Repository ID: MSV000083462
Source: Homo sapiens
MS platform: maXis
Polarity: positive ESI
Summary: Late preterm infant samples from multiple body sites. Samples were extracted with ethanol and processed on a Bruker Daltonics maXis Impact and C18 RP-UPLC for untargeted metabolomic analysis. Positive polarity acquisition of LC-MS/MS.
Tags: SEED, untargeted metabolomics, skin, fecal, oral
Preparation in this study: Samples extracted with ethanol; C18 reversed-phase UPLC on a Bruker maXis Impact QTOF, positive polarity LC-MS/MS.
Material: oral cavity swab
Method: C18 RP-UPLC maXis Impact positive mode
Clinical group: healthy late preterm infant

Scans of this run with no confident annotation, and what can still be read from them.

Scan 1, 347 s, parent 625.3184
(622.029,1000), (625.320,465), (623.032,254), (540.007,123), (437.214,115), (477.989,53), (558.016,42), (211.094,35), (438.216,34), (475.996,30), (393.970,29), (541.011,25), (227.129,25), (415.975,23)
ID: Ion formula probably C30H50NaO12+. A better scan would help confirm this. Much of the strong signal is not assigned to this ion.

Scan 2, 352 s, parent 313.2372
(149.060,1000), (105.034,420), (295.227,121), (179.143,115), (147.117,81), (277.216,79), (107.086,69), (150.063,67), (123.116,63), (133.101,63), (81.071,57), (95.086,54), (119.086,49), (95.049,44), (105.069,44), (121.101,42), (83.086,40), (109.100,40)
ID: Neutral losses: H2O to 295.227. The ion is C18H33O4+. A better scan would help confirm this. Estimated probability 0.95.

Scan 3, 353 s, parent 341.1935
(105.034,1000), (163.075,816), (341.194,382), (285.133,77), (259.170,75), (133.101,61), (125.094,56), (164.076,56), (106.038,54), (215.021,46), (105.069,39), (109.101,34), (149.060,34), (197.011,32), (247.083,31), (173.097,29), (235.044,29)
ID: Formula candidates: C18H29O6+, score 0.19.

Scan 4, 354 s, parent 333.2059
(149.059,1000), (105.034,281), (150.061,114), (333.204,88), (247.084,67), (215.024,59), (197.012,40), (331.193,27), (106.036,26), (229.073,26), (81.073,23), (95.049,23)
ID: Ion formula probably C18H30NaO4+. This ion alone may not settle the call. Estimated probability 0.89.

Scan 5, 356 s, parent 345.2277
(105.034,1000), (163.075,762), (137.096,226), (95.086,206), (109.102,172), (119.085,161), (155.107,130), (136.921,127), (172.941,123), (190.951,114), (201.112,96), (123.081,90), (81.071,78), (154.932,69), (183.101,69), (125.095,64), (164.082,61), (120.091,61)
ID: Ion formula probably C18H33O6+. This ion alone may not settle the call. Estimated probability 0.73.

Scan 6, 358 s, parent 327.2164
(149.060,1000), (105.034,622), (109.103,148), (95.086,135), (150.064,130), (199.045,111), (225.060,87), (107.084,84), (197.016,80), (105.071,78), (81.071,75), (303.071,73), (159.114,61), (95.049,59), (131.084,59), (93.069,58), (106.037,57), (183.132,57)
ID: Fragment formulas: 149.060 C9H9O2+, 105.034 C7H5O+. Ion C18H31O5+, likely [M+H]+ of C18H30O5; structure open. Estimated probability 0.74.

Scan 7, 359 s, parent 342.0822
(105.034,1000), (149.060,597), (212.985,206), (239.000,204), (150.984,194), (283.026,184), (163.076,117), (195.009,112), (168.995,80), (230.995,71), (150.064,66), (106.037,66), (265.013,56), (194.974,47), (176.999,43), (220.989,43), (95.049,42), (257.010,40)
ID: Probably not a sample metabolite as such: calcium adduct ion, CaC17H19N2OCl+. Estimated probability 0.55.

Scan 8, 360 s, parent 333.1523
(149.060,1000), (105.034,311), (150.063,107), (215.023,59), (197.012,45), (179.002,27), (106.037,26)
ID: [M+NH4]+ of C18H18O5; best candidate, uncertain: Diethylene glycol dibenzoate, O=C(OCCOCCOC(=O)c1ccccc1)c1ccccc1. What was isolated is the M+1 isotope of that ion. Estimated probability 0.67.

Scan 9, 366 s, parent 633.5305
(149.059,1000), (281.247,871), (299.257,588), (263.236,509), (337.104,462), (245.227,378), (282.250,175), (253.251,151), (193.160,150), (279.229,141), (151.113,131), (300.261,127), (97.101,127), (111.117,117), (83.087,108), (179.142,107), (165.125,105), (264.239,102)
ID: Ion formula probably C36H73O8+. A better scan would help confirm this. Estimated probability 0.90.

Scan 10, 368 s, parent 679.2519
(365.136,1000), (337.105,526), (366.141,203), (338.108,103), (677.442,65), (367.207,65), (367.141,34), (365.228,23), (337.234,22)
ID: Formula candidates: C40H39O10+, score 0.13.

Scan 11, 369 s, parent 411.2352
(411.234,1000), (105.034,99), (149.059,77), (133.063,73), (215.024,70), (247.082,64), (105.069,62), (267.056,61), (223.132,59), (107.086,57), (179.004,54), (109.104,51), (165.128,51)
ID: Ion formula probably C20H36NaO7+.

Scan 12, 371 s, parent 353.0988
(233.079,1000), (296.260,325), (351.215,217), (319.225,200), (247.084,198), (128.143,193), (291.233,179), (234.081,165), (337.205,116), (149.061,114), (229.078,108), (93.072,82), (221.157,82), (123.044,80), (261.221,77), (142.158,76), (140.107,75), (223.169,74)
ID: Assigned ions: 149.061 C9H9O2+, 123.044 C7H7O2+, 93.072 C7H9+. Ion formula probably C18H18NaO6+. Much of the strong signal is not assigned to this ion.

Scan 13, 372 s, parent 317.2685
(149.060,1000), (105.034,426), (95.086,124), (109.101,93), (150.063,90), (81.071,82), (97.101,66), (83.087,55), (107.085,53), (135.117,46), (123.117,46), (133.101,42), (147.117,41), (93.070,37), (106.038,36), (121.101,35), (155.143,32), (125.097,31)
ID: Assigned ions: 109.101 C8H13+, 107.085 C8H11+, 97.101 C7H13+, 95.086 C7H11+, 83.087 C6H11+, 81.071 C6H9+. Ion C18H37O4+, likely [M+H]+ of C18H36O4; structure open.

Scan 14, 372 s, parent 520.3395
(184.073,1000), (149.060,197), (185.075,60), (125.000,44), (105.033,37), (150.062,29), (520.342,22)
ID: Main product ions: 184.073 C5H15NO4P+, 149.060 C9H9O2+. Probably LPC 18:2, C26H50NO7P, as [M+H]+. Estimated probability 0.82.

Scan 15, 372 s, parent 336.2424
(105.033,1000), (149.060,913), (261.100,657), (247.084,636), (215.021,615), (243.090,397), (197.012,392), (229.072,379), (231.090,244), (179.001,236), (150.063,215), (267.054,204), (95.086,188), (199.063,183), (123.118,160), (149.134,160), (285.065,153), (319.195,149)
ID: Probably not a sample metabolite as such: calcium adduct ion, CaC15H38NO4+. Estimated probability 0.54.

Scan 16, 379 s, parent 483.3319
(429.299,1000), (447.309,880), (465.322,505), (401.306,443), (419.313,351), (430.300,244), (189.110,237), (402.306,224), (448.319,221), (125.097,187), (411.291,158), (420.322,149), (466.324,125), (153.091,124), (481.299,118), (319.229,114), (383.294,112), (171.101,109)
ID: Neutral losses: H2O to 465.322, 2 H2O to 447.309, 3 H2O to 429.299, CH2O2 + H2O to 419.313. Fragments: 465.322 C27H45O6+, 447.309 C27H43O5+, 429.299 C27H41O4+, 401.306 C26H41O3+. Ion C27H47O7+, likely [M+H]+ of C27H46O7; structure open. Estimated probability 0.74.

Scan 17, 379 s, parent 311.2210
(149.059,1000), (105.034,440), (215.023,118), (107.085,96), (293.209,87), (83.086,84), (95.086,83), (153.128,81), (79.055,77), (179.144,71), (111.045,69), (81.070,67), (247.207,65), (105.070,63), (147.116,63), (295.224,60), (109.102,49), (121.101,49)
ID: Fragments: 293.209 C18H29O3+, 149.059 C9H9O2+, 107.085 C8H11+, 105.034 C7H5O+. Ion formula probably C18H31O4+. Estimated probability 0.82.

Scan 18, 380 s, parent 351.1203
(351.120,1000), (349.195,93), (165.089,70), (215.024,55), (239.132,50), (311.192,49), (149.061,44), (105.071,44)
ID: The ion is C21H19O5+. A better scan would help confirm this.

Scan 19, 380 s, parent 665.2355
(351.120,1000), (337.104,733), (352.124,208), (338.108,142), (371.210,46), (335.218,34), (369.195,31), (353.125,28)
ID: Formula candidates: C32H42O13P+, score 0.17.

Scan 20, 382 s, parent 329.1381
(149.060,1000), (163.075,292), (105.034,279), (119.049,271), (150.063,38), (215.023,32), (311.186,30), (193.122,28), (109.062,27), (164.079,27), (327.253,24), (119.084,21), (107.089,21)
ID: Fragment formulas: 163.075 C10H11O2+, 149.060 C9H9O2+, 105.034 C7H5O+. [M+H]+ of C19H20O5; best candidate, uncertain: 2-(2-benzoyloxyethoxy)ethyl 4-methylbenzoate, Cc1ccc(C(=O)OCCOCCOC(=O)c2ccccc2)cc1. Likely class: Benzene and substituted derivatives. Estimated probability 0.60.
Possible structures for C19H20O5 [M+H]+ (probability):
2-(2-benzoyloxyethoxy)ethyl 4-methylbenzoate, Cc1ccc(C(=O)OCCOCCOC(=O)c2ccccc2)cc1: 0.60
not listed: 0.40

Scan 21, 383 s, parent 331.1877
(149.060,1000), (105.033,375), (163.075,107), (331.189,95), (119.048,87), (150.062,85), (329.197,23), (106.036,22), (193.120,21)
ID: [M+Na]+ of C18H28O4; best candidate, uncertain: 2-(2-heptoxyethoxy)ethyl benzoate, CCCCCCCOCCOCCOC(=O)c1ccccc1. A better scan would help confirm this. Estimated probability 0.53.
Possible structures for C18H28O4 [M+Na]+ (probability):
2-(2-heptoxyethoxy)ethyl benzoate, CCCCCCCOCCOCCOC(=O)c1ccccc1: 0.53
not listed: 0.47

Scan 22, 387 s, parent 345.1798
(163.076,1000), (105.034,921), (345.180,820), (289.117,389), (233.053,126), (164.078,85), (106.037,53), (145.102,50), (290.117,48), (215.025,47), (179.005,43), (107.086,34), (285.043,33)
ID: Neutral losses: C4H8 to 289.117. Ion C15H31NaO5P+, likely [M+Na]+ of C15H31O5P; structure open. A better scan would help confirm this. Estimated probability 0.72.
Possible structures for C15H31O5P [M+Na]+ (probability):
butyl 3-dibutoxyphosphorylpropanoate, CCCCOC(=O)CCP(=O)(OCCCC)OCCCC: 0.33
butyl 2-dibutoxyphosphorylpropanoate, CCCCOC(=O)C(C)P(=O)(OCCCC)OCCCC: 0.05
not listed: 0.62

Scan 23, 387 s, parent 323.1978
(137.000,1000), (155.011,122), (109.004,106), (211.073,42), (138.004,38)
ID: Assigned ions: 137.000 C3H6O4P+, 109.004 C2H6O3P+. [M+H]+ of C15H31O5P, probably butyl 3-dibutoxyphosphorylpropanoate, CCCCOC(=O)CCP(=O)(OCCCC)OCCCC. Estimated probability 0.72.
Possible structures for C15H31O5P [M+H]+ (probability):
butyl 3-dibutoxyphosphorylpropanoate, CCCCOC(=O)CCP(=O)(OCCCC)OCCCC: 0.72
not listed: 0.28

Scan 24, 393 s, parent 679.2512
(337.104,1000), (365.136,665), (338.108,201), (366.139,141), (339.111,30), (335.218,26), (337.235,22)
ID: Ion C38H40NaO10+, likely [2M+Na]+ of C19H20O5; structure open. This ion alone may not settle the call. Estimated probability 0.71.

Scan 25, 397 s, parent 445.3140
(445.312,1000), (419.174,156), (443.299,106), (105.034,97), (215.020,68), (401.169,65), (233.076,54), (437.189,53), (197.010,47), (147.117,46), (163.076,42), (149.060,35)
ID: Ion formula probably C22H46NaO7+. This ion alone may not settle the call.
